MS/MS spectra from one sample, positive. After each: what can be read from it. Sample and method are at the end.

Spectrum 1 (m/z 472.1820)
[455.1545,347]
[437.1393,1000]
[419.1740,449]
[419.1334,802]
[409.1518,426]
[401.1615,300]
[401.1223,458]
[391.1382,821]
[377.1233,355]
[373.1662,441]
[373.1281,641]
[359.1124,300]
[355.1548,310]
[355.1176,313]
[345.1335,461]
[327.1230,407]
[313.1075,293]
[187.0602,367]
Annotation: C21H30NO11+; most likely C21H26O11 as [M+NH4]+. No structure assigned. Elutes at 4.4 min.
Assigned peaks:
187.0602 = C8H11O5+
313.1075 = C18H17O5+
327.1230 = C19H19O5+
345.1335 = C19H21O6+
355.1176 = C20H19O6+
359.1124 = C19H19O7+
373.1281 = C20H21O7+
377.1233 = C19H21O8+
391.1382 = C20H23O8+
401.1223 = C21H21O8+
419.1334 = C21H23O9+
455.1545 = C21H27O11+

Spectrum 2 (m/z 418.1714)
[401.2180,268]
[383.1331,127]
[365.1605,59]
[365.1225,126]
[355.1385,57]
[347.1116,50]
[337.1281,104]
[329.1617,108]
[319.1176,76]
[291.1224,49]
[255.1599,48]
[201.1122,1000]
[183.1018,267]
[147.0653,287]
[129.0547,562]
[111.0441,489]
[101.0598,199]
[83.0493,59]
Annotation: C18H28NO10+; most likely C18H24O10 as [M+NH4]+. No structure assigned. A better scan would help confirm this. Elutes at 4.4 min.
Assigned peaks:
83.0493 = C5H7O+
101.0598 = C5H9O2+
111.0441 = C6H7O2+
129.0547 = C6H9O3+
147.0653 = C6H11O4+
183.1018 = C10H15O3+
201.1122 = C10H17O4+
255.1599 = C14H23O4+
291.1224 = C16H19O5+
319.1176 = C17H19O6+
337.1281 = C17H21O7+
355.1385 = C17H23O8+
365.1225 = C18H21O8+
383.1331 = C18H23O9+

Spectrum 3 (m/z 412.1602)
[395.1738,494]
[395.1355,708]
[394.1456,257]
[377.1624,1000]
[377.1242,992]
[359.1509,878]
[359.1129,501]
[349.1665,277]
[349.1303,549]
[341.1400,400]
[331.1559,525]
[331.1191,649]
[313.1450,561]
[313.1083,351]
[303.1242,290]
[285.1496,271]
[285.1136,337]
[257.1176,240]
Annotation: C19H26NO9+; most likely C19H22O9 as [M+NH4]+. No structure assigned. Elutes at 4.5 min.

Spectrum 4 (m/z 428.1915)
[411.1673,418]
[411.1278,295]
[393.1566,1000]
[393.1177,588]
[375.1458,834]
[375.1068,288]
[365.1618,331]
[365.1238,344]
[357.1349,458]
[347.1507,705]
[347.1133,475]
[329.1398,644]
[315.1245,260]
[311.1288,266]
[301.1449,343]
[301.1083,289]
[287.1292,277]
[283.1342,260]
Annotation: C20H30NO9+; most likely C20H26O9 as [M+NH4]+. No structure assigned. Elutes at 4.6 min.

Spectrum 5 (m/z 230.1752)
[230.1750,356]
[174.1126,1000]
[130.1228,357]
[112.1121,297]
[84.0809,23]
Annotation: Likely Icaridin, CCC(C)OC(=O)N1CCCCC1CCO (C12H23NO3, [M+H]+). Class: Piperidines. Elutes at 4.7 min.
Assigned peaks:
112.1121 = C7H14N+
130.1228 = C7H16NO+
174.1126 = C8H16NO3+
230.1750 = C12H24NO3+ (precursor)
Ranked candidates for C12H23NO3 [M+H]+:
Icaridin, CCC(C)OC(=O)N1CCCCC1CCO 81%
not listed 19%

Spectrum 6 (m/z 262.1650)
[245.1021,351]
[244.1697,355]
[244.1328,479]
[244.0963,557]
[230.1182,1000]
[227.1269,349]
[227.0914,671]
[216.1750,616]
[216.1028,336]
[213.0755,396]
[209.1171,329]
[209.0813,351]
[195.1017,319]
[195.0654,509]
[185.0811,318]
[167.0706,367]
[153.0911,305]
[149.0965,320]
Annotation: Ion formula C12H24NO5+; adduct and structure open. A better scan would help confirm this. Elutes at 4.7 min.

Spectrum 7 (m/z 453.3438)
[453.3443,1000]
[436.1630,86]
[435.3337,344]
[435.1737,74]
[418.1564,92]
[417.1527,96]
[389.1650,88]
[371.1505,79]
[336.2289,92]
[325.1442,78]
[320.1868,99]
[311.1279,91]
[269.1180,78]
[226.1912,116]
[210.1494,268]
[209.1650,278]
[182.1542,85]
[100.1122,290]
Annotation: Best ion formula, uncertain: C24H45N4O4+. Elutes at 4.7 min.
Assigned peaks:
100.1122 = C6H14N+
182.1542 = C11H20NO+
209.1650 = C12H21N2O+
210.1494 = C12H20NO2+
226.1912 = C12H24N3O+
336.2289 = C18H30N3O3+
435.3337 = C24H43N4O3+
453.3443 = C24H45N4O4+ (precursor)

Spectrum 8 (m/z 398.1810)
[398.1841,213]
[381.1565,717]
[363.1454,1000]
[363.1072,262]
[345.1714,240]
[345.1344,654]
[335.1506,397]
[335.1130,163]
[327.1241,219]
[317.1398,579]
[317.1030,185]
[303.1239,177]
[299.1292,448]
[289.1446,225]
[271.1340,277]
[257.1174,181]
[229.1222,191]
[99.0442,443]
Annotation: C19H28NO8+; most likely C19H24O8 as [M+NH4]+. No structure assigned. Elutes at 4.7 min.

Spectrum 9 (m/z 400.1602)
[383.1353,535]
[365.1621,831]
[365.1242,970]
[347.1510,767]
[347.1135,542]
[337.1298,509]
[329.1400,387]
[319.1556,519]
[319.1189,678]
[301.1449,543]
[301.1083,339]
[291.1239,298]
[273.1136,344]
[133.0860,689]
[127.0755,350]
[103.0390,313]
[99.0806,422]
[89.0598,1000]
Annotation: C18H26NO9+; most likely C18H22O9 as [M+NH4]+. No structure assigned. Elutes at 4.8 min.
Assigned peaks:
89.0598 = C4H9O2+
99.0806 = C6H11O+
103.0390 = C4H7O3+
127.0755 = C7H11O2+
133.0860 = C6H13O3+
291.1239 = C16H19O5+
301.1083 = C17H17O5+
319.1189 = C17H19O6+
347.1135 = C18H19O7+
365.1242 = C18H21O8+

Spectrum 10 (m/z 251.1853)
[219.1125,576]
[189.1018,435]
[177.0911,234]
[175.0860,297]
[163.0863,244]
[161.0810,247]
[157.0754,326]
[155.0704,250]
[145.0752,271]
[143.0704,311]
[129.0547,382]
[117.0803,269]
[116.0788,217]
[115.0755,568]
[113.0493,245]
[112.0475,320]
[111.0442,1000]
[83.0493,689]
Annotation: C12H27O5+; most likely C12H26O5 as [M+H]+. No structure assigned. Some main peaks are unassigned, so the spectrum may be mixed. Elutes at 4.8 min.

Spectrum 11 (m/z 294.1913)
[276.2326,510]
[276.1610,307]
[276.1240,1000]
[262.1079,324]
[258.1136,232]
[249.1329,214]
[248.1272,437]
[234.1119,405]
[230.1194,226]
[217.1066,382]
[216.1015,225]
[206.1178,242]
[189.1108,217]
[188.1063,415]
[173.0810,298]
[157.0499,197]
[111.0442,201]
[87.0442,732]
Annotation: Best ion formula, uncertain: C13H28NO6+. A better scan would help confirm this. Elutes at 4.9 min.

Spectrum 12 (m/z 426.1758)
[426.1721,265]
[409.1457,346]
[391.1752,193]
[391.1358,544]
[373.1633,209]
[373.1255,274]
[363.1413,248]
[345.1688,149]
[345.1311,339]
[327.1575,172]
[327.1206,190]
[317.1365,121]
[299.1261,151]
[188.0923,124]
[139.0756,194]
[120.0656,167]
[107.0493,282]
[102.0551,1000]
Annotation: Best ion formula, uncertain: C20H28NO9+. A better scan would help confirm this. Elutes at 5.0 min.

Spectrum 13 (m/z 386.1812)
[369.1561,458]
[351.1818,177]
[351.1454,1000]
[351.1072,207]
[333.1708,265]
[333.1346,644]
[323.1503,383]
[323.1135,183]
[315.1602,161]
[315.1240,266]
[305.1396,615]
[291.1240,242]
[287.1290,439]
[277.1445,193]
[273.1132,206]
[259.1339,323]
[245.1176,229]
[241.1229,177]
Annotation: C18H28NO8+; most likely C18H24O8 as [M+NH4]+. No structure assigned. Elutes at 5.0 min.
Assigned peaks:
241.1229 = C16H17O2+
245.1176 = C15H17O3+
259.1339 = C16H19O3+
273.1132 = C16H17O4+
277.1445 = C16H21O4+
287.1290 = C17H19O4+
291.1240 = C16H19O5+
305.1396 = C17H21O5+
315.1240 = C18H19O5+
323.1135 = C16H19O7+
333.1346 = C18H21O6+

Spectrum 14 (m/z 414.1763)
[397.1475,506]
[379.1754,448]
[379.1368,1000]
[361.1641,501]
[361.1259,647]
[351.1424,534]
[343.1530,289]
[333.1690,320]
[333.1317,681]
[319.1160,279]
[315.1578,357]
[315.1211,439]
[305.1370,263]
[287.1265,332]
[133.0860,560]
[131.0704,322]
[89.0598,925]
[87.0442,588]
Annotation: Ion formula C19H28NO9+; adduct and structure open. A better scan would help confirm this. Elutes at 5.1 min.

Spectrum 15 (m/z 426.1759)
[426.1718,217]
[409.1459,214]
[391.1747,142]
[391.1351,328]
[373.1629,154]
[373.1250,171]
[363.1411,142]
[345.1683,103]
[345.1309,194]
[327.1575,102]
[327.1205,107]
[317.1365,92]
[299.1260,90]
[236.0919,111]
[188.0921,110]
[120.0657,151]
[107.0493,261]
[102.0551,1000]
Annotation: Best ion formula, uncertain: C20H28NO9+. A better scan would help confirm this. Elutes at 5.1 min.

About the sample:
Source given for the study: environmental samples
Mass spectrometer: Q Exactive
Study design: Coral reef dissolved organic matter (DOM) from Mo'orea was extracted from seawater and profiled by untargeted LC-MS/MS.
Material: seawater DOM (PPL extract)
Setting: coral reef, Mo'orea
Method: Q Exactive LC-MS/MS, PPL extract
Dataset: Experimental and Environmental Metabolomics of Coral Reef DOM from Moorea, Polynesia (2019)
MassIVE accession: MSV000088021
